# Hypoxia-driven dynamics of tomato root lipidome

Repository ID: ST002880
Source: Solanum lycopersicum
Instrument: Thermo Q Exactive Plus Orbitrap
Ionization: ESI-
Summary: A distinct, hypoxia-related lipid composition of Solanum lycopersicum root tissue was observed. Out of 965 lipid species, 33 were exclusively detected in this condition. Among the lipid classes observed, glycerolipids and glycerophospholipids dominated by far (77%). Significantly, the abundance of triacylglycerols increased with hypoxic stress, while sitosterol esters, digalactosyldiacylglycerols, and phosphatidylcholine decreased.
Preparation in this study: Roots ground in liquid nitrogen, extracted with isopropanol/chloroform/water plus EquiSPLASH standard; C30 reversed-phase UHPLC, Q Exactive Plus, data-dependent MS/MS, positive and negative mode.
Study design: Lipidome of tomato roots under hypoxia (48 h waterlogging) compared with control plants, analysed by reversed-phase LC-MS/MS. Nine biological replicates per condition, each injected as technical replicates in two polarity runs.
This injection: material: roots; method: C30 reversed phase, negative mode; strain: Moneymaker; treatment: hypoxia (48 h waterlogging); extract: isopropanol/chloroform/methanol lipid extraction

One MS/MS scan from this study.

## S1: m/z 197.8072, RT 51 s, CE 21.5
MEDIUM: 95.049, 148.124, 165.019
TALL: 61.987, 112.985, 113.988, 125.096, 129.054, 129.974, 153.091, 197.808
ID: Likely inorganic or metal-containing ion.
